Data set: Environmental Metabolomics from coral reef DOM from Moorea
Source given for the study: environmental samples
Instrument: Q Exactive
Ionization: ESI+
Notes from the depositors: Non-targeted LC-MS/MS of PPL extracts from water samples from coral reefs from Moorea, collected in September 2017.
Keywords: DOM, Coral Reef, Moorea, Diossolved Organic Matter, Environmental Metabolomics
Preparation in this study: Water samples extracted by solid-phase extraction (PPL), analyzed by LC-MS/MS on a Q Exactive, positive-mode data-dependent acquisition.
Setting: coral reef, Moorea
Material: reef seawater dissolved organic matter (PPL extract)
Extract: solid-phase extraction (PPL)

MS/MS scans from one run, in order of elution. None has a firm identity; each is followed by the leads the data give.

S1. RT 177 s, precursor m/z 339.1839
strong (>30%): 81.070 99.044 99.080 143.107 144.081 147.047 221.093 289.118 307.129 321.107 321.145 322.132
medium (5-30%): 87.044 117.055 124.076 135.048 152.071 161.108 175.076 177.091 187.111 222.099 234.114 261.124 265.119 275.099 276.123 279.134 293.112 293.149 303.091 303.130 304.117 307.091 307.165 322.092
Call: Low-mass fragments fit 161.108 C10H13N2+, 152.071 C8H10NO2+, 144.081 C10H10N+, 143.107 C8H15O2+, 124.076 C7H10NO+, 117.055 C5H9O3+, 99.080 C6H11O+, 99.044 C5H7O2+, 87.044 C4H7O2+, 81.070 C6H9+. No confident formula. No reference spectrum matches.

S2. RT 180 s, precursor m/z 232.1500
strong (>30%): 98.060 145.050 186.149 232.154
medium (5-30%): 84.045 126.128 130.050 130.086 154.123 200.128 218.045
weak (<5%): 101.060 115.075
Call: No confident formula. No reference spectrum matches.

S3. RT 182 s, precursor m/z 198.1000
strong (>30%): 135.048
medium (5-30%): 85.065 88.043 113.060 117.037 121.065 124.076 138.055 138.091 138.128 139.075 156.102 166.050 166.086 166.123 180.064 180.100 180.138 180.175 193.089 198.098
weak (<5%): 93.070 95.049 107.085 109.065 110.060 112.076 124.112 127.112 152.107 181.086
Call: Low-mass fragments fit 156.102 C8H14NO2+, 138.091 C8H12NO+, 138.055 C7H8NO2+, 124.076 C7H10NO+, 121.065 C8H9O+. No confident formula. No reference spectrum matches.

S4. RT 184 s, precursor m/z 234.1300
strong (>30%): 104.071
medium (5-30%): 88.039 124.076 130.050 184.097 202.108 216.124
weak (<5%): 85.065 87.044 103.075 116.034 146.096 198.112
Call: No confident formula. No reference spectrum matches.

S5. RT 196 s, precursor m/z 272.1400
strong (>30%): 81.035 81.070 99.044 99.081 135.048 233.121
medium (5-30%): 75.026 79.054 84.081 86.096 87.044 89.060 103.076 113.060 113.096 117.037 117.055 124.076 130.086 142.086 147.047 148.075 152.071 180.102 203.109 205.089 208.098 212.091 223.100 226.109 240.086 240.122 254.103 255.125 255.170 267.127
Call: Low-mass fragments fit 152.071 C8H10NO2+, 142.086 C7H12NO2+, 130.086 C6H12NO2+, 124.076 C7H10NO+, 113.096 C7H13O+, 113.060 C6H9O2+, 103.076 C5H11O2+, 99.081 C6H11O+, 99.044 C5H7O2+, 89.060 C4H9O2+, 87.044 C4H7O2+, 86.096 C5H12N+, 84.081 C5H10N+, 81.070 C6H9+, 79.054 C6H7+. Often a marker: 89.060 (polyethylene glycol unit), 86.096 (leucine or isoleucine immonium); isomers are possible. No confident formula. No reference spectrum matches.

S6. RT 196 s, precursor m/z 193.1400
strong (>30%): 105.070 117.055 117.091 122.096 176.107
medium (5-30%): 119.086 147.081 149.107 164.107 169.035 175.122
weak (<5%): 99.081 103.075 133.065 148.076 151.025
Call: No confident formula. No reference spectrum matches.

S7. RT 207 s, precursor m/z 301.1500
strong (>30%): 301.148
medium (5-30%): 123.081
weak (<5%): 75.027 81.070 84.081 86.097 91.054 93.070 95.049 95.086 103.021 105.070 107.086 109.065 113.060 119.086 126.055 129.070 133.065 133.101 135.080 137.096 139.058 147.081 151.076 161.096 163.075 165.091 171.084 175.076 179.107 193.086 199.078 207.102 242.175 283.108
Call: Low-mass fragments fit 126.055 C6H8NO2+, 95.086 C7H11+, 95.049 C6H7O+, 93.070 C7H9+, 91.054 C7H7+, 86.097 C5H12N+, 84.081 C5H10N+, 81.070 C6H9+. Often a marker: 91.054 (benzyl or tropylium), 86.097 (leucine or isoleucine immonium), 84.081 (lysine or pipecolate immonium); isomers are possible. No confident formula. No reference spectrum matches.

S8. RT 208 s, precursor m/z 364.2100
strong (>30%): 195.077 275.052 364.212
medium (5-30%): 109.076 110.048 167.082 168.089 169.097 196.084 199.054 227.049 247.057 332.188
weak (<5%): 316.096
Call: Low-mass fragments fit 169.097 C8H13N2O2+, 109.076 C6H9N2+. No confident formula. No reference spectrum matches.

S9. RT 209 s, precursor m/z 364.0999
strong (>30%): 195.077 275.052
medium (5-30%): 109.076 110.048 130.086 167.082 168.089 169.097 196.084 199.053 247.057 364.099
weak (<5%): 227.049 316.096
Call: Low-mass fragments fit 169.097 C8H13N2O2+, 167.082 C8H11N2O2+, 130.086 C6H12NO2+, 109.076 C6H9N2+. Candidate ion formulas, none certain: C13H22N3O5S2+ (score 0.33, explains 97%). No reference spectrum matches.

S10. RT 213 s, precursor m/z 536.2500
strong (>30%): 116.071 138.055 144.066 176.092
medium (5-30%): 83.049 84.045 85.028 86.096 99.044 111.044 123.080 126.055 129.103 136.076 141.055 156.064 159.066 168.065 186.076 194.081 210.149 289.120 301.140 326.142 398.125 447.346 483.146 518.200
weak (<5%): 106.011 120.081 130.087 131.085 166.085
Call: Low-mass fragments fit 168.065 C8H10NO3+, 159.066 C7H11O4+, 144.066 C6H10NO3+, 141.055 C7H9O3+, 138.055 C7H8NO2+, 136.076 C8H10NO+, 129.103 C6H13N2O+, 126.055 C6H8NO2+, 116.071 C5H10NO2+, 111.044 C6H7O2+, 99.044 C5H7O2+, 86.096 C5H12N+, 85.028 C4H5O2+, 84.045 C4H6NO+, 83.049 C5H7O+. No confident formula. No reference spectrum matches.

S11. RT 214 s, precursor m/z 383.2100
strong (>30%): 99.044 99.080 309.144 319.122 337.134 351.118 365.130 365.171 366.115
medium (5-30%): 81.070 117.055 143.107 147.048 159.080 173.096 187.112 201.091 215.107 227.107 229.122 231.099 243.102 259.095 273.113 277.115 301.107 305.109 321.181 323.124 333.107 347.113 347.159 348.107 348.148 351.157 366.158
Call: Low-mass fragments fit 143.107 C8H15O2+, 117.055 C5H9O3+, 99.080 C6H11O+, 99.044 C5H7O2+, 81.070 C6H9+. No confident formula. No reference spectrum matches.

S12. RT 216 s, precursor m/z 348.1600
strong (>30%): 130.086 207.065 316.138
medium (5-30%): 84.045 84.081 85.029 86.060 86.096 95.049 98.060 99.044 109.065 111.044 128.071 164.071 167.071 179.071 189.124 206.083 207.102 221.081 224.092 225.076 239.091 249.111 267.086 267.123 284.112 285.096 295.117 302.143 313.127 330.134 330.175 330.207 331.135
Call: Precursor loses NH3 to 331.135. Low-mass fragments fit 167.071 C9H11O3+, 130.086 C6H12NO2+, 128.071 C6H10NO2+, 111.044 C6H7O2+, 109.065 C7H9O+, 99.044 C5H7O2+, 98.060 C5H8NO+, 95.049 C6H7O+, 86.096 C5H12N+, 86.060 C4H8NO+, 85.029 C4H5O2+, 84.081 C5H10N+, 84.045 C4H6NO+. No confident formula. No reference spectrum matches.

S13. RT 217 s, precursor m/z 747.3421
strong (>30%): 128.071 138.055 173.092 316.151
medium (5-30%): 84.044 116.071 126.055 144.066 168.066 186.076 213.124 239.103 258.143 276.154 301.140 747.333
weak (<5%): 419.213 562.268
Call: Low-mass fragments fit 173.092 C7H13N2O3+, 168.066 C8H10NO3+, 144.066 C6H10NO3+, 138.055 C7H8NO2+, 128.071 C6H10NO2+, 126.055 C6H8NO2+, 116.071 C5H10NO2+, 84.044 C4H6NO+. No confident formula. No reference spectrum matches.

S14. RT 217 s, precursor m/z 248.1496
strong (>30%): 86.060 [C4H8NO+] 145.050 [C6H9O4+] 174.076 [C7H12NO4+]
medium (5-30%): 85.029 [C4H5O2+] 101.060 [C5H9O2+] 115.039 [C5H7O3+] 117.055 [C5H9O3+] 118.086 [C5H12NO2+] 170.118 [C9H16NO2+] 198.113 [C10H16NO3+] 216.139 230.118 230.139 [C11H20NO4+]
weak (<5%): 130.050 [C5H8NO3+] 171.102 [C9H15O3+] 188.143 202.123 216.123 [C10H18NO4+]
Call: Likely formula C11H21NO5 ([M+H]+, ion C11H22NO5+). A better scan would help confirm this. Estimated probability 0.86.

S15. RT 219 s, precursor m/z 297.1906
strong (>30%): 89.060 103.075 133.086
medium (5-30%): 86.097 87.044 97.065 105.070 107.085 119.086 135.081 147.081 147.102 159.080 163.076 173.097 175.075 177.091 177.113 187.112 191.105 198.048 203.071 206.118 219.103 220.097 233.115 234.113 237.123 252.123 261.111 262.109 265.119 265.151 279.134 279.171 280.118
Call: Low-mass fragments fit 147.102 C7H15O3+, 135.081 C9H11O+, 133.086 C6H13O3+, 103.075 C5H11O2+, 97.065 C6H9O+, 89.060 C4H9O2+, 87.044 C4H7O2+, 86.097 C5H12N+. Often a marker: 133.086 (polyethylene glycol unit), 89.060 (polyethylene glycol unit); isomers are possible. Candidate ion formulas, none certain: C13H29O7+ (score 0.23, explains 43%). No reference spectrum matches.

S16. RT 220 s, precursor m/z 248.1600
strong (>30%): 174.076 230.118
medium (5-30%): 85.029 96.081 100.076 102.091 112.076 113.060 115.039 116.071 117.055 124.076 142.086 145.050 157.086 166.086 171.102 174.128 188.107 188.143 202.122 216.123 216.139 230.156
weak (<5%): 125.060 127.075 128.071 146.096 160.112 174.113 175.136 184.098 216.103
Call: Low-mass fragments fit 174.076 C7H12NO4+, 171.102 C9H15O3+, 157.086 C8H13O3+, 142.086 C7H12NO2+, 117.055 C5H9O3+, 116.071 C5H10NO2+, 115.039 C5H7O3+, 113.060 C6H9O2+, 112.076 C6H10NO+, 102.091 C5H12NO+, 100.076 C5H10NO+, 96.081 C6H10N+, 85.029 C4H5O2+. No confident formula. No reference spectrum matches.
